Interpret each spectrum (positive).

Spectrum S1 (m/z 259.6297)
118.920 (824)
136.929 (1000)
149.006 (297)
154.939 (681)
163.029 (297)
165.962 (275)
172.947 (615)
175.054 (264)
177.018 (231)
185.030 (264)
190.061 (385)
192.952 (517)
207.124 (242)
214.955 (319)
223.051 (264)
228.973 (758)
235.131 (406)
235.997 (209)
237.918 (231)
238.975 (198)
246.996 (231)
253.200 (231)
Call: Reads as inorganic or metal-containing ion. A better scan would help confirm this. Estimated probability 0.54. RT = 7.8 min

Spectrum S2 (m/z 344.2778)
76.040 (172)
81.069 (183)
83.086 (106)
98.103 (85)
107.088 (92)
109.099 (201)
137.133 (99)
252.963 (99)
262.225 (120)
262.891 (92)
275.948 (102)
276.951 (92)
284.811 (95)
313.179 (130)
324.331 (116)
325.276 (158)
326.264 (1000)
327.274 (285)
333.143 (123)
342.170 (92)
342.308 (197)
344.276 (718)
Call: The ion is C19H38NO4+. A better scan would help confirm this. RT = 8.3 min

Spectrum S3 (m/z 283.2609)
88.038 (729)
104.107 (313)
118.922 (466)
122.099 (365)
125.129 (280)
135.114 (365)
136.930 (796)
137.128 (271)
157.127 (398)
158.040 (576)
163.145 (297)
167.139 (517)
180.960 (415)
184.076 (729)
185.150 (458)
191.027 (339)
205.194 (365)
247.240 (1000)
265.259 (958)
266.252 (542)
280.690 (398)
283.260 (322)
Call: Mass differences fit 2 H2O to 247.240. Formula: undetermined. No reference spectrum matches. RT = 8.4 min

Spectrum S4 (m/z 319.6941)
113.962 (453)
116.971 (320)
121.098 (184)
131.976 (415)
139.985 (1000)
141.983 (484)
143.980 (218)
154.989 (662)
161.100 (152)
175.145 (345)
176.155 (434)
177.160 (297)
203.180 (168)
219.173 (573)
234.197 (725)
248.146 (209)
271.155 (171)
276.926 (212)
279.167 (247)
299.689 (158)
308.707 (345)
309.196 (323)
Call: Mass differences fit HF to 299.689. Formula: undetermined. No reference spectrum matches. RT = 8.5 min

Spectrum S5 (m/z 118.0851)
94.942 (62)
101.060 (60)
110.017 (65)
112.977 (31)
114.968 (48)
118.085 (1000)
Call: Tentative composition C5H12NO2+. RT = 8.7 min

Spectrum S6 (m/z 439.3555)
95.085 (96) C7H11+
111.078 (95)
123.113 (107)
133.100 (112) C10H13+
135.115 (177)
139.110 (115) C9H15O+
149.131 (226)
161.130 (110)
185.129 (88)
195.172 (133)
207.173 (115) C14H23O+
215.176 (80)
219.171 (127)
231.170 (91)
233.188 (75) C16H25O+
245.187 (273) C17H25O+ (loss of C13H22O)
273.216 (97)
285.224 (102) C20H29O+ (loss of C10H18O)
299.234 (76) C21H31O+ (loss of C9H16O)
409.345 (138) C29H45O+ (loss of CH2O)
421.348 (211) C30H45O+ (loss of H2O)
439.356 (1000) C30H47O2+ precursor
Call: Tentative composition C30H47O2+. A better scan would help confirm this. Estimated probability 0.85. RT = 8.8 min

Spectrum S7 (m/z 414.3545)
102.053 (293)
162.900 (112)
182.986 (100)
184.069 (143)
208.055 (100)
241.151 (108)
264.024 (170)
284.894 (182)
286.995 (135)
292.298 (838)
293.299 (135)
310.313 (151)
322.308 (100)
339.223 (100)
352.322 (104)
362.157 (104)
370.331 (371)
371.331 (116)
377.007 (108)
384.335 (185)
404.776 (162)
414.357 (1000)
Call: Tentative composition C24H48NO4+. A better scan would help confirm this. RT = 8.9 min

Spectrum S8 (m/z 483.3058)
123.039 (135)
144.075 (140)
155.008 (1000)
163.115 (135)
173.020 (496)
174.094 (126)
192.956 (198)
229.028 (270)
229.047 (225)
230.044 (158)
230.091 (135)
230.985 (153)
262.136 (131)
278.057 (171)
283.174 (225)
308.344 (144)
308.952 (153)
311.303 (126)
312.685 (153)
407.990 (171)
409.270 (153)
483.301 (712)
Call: Fragments with one fitting formula: 144.075 C5H10N3O2+. Formula: undetermined. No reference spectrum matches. RT = 9.0 min

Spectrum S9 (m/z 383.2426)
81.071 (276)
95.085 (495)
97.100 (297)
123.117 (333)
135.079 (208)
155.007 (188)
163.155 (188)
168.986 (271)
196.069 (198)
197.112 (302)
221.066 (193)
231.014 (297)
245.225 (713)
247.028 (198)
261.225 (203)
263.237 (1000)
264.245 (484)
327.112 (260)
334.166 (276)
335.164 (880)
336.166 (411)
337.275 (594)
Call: Fragments with one fitting formula: 163.155 C6H19N4O+, 97.100 C7H13+, 81.071 C6H9+. Formula: undetermined. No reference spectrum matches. RT = 9.2 min

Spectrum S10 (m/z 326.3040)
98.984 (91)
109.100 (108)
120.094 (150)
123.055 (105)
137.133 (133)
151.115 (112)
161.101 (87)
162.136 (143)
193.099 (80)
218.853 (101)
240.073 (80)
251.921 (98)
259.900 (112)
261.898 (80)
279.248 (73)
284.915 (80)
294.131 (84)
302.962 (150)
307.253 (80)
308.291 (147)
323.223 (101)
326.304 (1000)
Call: Tentative composition C20H40NO2+. RT = 9.2 min

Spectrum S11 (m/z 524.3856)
121.098 (73)
127.020 (41)
133.101 (103) C10H13+
133.150 (49)
142.002 (44)
142.025 (1000) C2H9NO4P+
149.132 (63) C11H17+
150.140 (43)
163.156 (49)
189.162 (57) C14H21+
243.917 (58)
250.082 (41)
286.827 (46)
341.325 (49)
345.747 (46)
347.188 (49)
383.362 (290)
384.377 (93)
457.731 (50)
521.316 (115)
522.312 (41)
524.388 (82) C30H55NO4P+ precursor
Call: Ion C30H55NO4P+, likely [M+H]+ of C30H54NO4P; structure open. Class: Steroids and steroid derivatives. A better scan would help confirm this. Estimated probability 0.85. RT = 9.6 min.
Structure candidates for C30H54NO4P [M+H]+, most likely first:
- CC(C)C(C)CCC(C)C1CCC2C3CC=C4CC(OP(=O)(O)OCCN)CCC4(C)C3CCC12C (in silico) (0.07)
- CC(C)CCCCC(C)C1CCC2C3CC=C4CC(OP(=O)(O)OCCN)CCC4(C)C3CCC12C (in silico) (0.03)
- something else (0.90)

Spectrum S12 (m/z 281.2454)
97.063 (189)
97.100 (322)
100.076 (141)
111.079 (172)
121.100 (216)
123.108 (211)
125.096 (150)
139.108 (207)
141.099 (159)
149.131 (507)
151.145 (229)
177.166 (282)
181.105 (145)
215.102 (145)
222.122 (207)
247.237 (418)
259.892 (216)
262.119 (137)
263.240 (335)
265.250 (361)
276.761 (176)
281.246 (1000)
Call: The ion is C18H33O2+. A better scan would help confirm this. Much of the strong signal is not assigned to this ion. RT = 9.6 min

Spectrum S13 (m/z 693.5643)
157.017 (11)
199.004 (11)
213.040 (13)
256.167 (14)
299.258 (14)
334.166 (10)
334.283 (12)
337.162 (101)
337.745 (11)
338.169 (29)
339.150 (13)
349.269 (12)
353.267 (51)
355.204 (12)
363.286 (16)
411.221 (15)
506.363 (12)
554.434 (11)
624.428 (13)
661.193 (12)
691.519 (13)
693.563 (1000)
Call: Formula: undetermined. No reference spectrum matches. RT = 9.8 min

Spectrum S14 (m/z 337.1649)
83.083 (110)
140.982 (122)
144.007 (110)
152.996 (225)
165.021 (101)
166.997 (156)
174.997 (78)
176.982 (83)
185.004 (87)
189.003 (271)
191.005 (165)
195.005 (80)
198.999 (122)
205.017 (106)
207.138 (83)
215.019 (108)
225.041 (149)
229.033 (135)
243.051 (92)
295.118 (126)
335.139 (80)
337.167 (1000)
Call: Mass differences fit C3H6 to 295.118. Formula: undetermined. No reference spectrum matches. RT = 9.9 min

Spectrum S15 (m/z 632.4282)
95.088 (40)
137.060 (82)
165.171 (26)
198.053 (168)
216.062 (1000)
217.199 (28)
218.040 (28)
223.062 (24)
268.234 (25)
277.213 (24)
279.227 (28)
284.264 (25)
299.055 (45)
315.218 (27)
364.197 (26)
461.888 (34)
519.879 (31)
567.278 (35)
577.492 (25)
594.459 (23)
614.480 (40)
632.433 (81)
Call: Candidate ion formulas, none certain: C33H63NO8P+ 0.21. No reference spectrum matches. RT = 10.0 min

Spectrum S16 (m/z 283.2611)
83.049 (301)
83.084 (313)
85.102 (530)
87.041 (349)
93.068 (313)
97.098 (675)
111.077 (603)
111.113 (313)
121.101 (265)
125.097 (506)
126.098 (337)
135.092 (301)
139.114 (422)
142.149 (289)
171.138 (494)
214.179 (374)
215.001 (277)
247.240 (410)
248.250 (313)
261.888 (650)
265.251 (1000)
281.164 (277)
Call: Tentative composition C18H35O2+. Much of the strong signal is not assigned to this ion. RT = 10.5 min

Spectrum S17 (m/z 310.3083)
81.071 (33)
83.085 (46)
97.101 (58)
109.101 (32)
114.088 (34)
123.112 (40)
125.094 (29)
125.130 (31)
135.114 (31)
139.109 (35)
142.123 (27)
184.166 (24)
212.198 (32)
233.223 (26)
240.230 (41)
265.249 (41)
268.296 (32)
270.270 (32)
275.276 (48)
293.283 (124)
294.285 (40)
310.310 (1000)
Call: Tentatively the lipid FA 20:1 amide (C20H39NO, [M+H]+). RT = 10.6 min

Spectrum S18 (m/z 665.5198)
216.060 (39)
229.049 (35)
252.274 (43)
270.278 (47) C17H36NO+
294.247 (46)
294.279 (59) C19H36NO+
298.271 (43) C18H36NO2+
312.281 (94)
313.291 (49) C23H37+
339.292 (88)
364.264 (33)
488.772 (35)
506.508 (53)
507.491 (35)
524.444 (55) C28H63NO5P+ (loss of C7H11NO2)
524.503 (1000) C33H66NO3+ (loss of C2H8NO4P)
525.505 (321)
526.513 (125)
601.572 (35)
662.508 (64)
663.416 (62)
665.526 (538) C35H74N2O7P+ precursor
Call: Ion C35H74N2O7P+, likely [M+H]+ of C35H73N2O7P; structure open. Class: Organic phosphoric acids and derivatives. A better scan would help confirm this. Estimated probability 0.92. RT = 10.9 min

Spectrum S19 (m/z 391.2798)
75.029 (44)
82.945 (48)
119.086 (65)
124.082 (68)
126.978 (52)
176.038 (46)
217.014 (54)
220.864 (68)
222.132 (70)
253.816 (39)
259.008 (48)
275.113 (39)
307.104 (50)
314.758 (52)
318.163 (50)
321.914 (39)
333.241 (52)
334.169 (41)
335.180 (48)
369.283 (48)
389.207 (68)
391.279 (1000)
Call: Tentative composition C22H40NaO4+. This ion alone may not settle the call. RT = 11.0 min

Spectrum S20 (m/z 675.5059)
175.125 (34)
239.195 (68)
254.253 (43)
278.281 (47) C19H36N+
296.290 (58)
298.235 (39)
312.280 (61)
320.291 (114) C21H38NO+
329.177 (38)
339.320 (53)
517.489 (34)
534.487 (1000) C34H64NO3+ (loss of C2H8NO4P)
535.493 (286)
536.484 (43) C30H67NO4P+ (loss of C6H5NO3)
538.520 (247) C34H68NO3+ (loss of C2H4NO4P)
539.518 (66)
551.336 (43)
672.467 (34)
672.535 (43)
673.177 (37)
673.521 (43)
675.505 (410) C36H72N2O7P+ precursor
Call: Tentatively the lipid PE-Cer 34:2;O3 (C36H71N2O7P, [M+H]+). Estimated probability 0.58. RT = 11.2 min

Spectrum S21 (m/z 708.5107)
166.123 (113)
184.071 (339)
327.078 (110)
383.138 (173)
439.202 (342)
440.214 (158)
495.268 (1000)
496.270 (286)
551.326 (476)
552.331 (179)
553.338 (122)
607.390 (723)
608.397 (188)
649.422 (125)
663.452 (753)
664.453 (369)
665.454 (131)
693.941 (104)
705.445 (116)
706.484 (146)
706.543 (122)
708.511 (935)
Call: Mass differences fit C2H7N to 663.452. Formula: undetermined. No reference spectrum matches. RT = 11.4 min

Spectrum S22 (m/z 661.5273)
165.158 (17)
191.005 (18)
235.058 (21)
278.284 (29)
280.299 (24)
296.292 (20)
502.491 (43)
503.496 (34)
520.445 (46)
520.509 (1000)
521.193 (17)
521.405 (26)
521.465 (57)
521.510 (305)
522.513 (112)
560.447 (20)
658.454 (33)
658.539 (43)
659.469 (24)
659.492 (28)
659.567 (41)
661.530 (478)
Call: Reads as inorganic or metal-containing ion. Estimated probability 0.80. RT = 12.1 min

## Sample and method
Organism or sample type: Mus musculus
MS platform: maXis
Sample: antibiotics: none; time: 11 months; extract: ethanol-water (9:1); material: feces; method: reverse phase C18, ESI positive, maXis Impact HD; treatment: normal chow diet; health: NASH,lean, adenomas; strain: C57Bl/6; genotype: wild type
Project: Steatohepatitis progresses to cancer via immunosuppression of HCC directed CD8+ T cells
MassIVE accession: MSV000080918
